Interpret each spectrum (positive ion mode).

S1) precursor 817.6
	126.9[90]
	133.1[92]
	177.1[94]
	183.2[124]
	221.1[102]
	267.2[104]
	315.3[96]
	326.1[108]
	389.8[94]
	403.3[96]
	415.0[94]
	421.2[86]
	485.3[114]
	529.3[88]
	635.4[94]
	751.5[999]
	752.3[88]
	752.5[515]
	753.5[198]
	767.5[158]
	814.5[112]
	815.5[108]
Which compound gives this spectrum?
Best ion formula, uncertain: C45H90N2O8P+. This ion alone may not settle the call. Retention time: 396 s.

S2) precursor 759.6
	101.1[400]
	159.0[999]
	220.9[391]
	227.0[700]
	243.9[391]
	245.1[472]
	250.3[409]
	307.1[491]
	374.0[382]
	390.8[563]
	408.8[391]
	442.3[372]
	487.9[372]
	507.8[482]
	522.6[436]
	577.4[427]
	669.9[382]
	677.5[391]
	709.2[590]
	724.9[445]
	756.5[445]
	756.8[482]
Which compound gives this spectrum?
Best ion formula, uncertain: C42H83N2O9+. Retention time: 484 s.

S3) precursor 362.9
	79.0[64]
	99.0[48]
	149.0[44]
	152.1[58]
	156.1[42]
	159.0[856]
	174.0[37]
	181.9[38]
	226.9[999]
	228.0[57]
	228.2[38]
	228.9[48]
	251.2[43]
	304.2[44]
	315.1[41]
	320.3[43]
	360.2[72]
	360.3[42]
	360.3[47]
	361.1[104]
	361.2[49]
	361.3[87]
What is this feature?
Likely inorganic or metal-containing ion. Retention time: 647 s.

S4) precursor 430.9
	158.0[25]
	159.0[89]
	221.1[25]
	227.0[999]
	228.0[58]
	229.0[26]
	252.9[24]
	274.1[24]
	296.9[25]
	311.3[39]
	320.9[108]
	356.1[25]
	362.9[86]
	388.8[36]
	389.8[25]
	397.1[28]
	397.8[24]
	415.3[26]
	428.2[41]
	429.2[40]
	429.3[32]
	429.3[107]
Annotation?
Likely inorganic or metal-containing ion. Retention time: 648 s.

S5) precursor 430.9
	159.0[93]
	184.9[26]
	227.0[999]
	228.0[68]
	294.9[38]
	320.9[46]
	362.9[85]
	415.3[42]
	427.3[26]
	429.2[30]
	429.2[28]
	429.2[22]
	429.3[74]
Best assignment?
Likely inorganic or metal-containing ion. Retention time: 680 s.

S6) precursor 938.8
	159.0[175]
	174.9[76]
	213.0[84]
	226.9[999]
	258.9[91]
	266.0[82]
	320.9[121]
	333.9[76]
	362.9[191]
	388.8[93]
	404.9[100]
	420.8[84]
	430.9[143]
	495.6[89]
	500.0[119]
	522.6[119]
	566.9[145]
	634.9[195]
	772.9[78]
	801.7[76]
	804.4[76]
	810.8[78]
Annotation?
Best ion formula, uncertain: C60H108NO6+. This scan alone may not settle the call. Retention time: 682 s.

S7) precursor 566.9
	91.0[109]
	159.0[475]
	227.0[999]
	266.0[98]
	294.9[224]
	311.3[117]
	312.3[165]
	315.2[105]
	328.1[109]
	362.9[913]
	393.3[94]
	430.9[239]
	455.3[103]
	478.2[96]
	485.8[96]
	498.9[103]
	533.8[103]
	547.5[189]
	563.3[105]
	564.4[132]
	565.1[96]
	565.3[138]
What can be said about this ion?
Likely inorganic or metal-containing ion. This scan alone may not settle the call. Retention time: 704 s.

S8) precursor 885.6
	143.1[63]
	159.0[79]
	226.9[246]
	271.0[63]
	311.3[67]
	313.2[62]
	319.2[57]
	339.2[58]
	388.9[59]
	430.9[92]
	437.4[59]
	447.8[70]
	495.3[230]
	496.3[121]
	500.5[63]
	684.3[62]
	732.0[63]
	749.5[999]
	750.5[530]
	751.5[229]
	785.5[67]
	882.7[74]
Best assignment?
Best ion formula, uncertain: C55H73N4O6+. This ion alone may not settle the call. Retention time: 707 s.

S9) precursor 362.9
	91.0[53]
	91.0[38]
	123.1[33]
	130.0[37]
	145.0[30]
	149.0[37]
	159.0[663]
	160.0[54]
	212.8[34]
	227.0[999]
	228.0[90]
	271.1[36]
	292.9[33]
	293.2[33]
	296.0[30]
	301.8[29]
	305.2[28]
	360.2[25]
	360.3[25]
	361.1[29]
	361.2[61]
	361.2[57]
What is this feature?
Likely inorganic or metal-containing ion. Retention time: 708 s.

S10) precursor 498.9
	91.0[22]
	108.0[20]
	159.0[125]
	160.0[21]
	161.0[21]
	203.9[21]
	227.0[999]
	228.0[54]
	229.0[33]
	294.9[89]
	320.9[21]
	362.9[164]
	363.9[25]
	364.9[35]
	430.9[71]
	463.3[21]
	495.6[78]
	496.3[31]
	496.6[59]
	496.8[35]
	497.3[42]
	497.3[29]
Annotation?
Likely inorganic or metal-containing ion. Retention time: 734 s.

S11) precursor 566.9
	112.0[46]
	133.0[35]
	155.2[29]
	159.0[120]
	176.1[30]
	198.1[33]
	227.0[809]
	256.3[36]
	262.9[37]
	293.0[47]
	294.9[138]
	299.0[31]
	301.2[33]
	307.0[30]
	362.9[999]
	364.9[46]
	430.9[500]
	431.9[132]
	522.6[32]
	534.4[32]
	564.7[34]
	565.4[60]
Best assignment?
Likely inorganic or metal-containing ion. Retention time: 735 s.

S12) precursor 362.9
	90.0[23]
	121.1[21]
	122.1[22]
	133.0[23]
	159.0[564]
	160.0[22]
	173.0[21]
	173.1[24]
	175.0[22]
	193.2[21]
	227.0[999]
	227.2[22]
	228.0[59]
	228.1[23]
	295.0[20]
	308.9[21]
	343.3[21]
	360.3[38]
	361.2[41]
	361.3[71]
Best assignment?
Likely inorganic or metal-containing ion. This scan alone may not settle the call. Retention time: 740 s.

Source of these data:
Sample origin: Cyanobacteria
Mass spectrometer: maXis
Preparation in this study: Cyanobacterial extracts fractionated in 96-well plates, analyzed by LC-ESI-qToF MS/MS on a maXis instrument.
Method: LC-ESI-qToF MS/MS, maXis
Study: Cyanobacteria
